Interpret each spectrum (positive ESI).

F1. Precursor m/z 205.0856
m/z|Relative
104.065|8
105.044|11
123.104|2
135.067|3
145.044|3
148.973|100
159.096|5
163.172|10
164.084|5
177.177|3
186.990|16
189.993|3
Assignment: Tentative composition C12H13O3+. A better scan would help confirm this. Much of the strong signal is not assigned to this ion. RT 811 s.

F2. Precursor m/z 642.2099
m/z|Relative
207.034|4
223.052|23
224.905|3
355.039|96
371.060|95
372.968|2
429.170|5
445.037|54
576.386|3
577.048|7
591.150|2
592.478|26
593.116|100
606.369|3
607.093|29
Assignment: Reads as siloxane background ion. A better scan would help confirm this. RT 780 s.

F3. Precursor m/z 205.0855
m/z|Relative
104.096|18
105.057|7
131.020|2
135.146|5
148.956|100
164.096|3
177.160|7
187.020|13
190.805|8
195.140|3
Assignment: Tentative composition C12H13O3+. A better scan would help confirm this. Much of the strong signal is not assigned to this ion. RT 786 s.

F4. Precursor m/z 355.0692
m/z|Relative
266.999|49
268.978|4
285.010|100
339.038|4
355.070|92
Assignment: Reads as siloxane background ion. RT 783 s.

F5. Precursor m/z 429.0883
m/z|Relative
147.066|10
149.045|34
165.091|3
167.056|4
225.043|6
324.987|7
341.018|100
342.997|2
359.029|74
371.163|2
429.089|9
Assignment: Reads as siloxane background ion. RT 794 s.

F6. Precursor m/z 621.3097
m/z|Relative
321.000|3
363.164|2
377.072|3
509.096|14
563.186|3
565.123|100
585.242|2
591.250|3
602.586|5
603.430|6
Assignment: The ion is C33H51O7P2+. A better scan would help confirm this. Much of the strong signal is not assigned to this ion. RT 778 s.

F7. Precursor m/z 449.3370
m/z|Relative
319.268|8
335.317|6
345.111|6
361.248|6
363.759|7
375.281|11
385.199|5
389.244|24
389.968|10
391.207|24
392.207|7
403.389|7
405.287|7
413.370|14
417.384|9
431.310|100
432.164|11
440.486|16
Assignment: Tentative composition C26H45N2O4+. A better scan would help confirm this. Much of the strong signal is not assigned to this ion. RT 803 s.

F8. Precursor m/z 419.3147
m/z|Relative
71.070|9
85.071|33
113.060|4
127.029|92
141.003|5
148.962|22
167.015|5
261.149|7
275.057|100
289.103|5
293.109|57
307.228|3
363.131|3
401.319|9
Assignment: The ion is C26H43O4+. A better scan would help confirm this. Much of the strong signal is not assigned to this ion. RT 805 s.

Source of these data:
Mass spectrometer: LTQ Velos ETD
Run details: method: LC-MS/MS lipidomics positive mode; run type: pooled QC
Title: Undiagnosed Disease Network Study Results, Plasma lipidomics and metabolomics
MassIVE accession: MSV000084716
